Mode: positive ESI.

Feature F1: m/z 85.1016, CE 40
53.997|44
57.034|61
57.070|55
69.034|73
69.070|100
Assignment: Ion formula probably C6H13+. The spectrum may be mixed. tR 6.2 min.

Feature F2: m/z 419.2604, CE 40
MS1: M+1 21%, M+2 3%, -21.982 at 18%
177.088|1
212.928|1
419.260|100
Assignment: Ion formula probably C19H40NaO8+. This ion alone may not settle the call. (p = 0.75). tR 6.2 min.

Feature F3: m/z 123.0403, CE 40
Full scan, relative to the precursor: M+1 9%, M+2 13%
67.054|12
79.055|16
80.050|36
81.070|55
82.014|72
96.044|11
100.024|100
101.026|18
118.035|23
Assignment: Reads as magnesium adduct ion (MgC4H7N2O+). (p = 0.75). tR 6.2 min.

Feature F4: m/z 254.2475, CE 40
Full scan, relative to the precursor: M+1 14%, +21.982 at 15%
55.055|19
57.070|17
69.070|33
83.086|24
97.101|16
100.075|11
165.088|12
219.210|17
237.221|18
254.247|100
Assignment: Precursor loses NH3 to 237.221, H2O + NH3 to 219.210. Ranked ion formulas (unconfirmed): C16H32NO+ (score 0.91, explains 79%). Under C16H32NO+: peaks explained: 100.075 C5H10NO+, 97.101 C7H13+, 83.086 C6H11+, 69.070 C5H9+, 57.070 C4H9+, 55.055 C4H7+. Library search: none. tR 6.2 min.

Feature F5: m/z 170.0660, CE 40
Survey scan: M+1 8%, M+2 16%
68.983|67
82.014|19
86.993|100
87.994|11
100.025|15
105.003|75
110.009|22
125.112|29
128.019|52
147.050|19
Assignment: Reads as magnesium adduct ion (MgC6H12NO3+). (p = 0.84). tR 6.2 min.

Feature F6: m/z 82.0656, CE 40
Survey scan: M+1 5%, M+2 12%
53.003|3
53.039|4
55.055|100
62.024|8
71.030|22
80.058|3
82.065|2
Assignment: Ion formula probably C5H8N+. (p = 0.64). tR 6.2 min.
Peaks:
- 55.055 C4H7+ (loss of HCN)
- 53.039 C4H5+ (loss of CH3N)

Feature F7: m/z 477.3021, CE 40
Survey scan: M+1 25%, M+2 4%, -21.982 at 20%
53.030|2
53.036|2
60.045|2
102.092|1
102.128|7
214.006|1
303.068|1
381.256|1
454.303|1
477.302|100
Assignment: Composition C22H46NaO9+; not identified further. This ion alone may not settle the call. tR 6.2 min.

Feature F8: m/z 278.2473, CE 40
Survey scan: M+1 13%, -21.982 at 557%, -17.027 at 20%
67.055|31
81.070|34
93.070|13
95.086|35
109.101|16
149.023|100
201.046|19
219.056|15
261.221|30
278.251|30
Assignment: Ion formula probably C18H32NO+. (p = 0.88). tR 6.2 min.
Peaks:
- 278.251 C18H32NO+ (precursor)
- 261.221 C18H29O+ (loss of NH3)
- 109.101 C8H13+ (loss of C10H19NO)
- 95.086 C7H11+ (loss of C11H21NO)
- 93.070 C7H9+ (loss of C11H23NO)
- 81.070 C6H9+ (loss of C12H23NO)
- 67.055 C5H7+

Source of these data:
Sample origin: Homo sapiens
MS platform: Thermo Q Exactive HF-X Orbitrap
Sample: method: positive ion mode; genotype: ESRP1 knockdown (shRNA); strain: SNU-668 Erastin-resistant; material: gastric cancer cells; chromatography: Reversed phase; ACQUITY UPLC HSS T3 (100 x 2.1 mm, 1.8 µm); sample source: siESRP1_1
Dataset: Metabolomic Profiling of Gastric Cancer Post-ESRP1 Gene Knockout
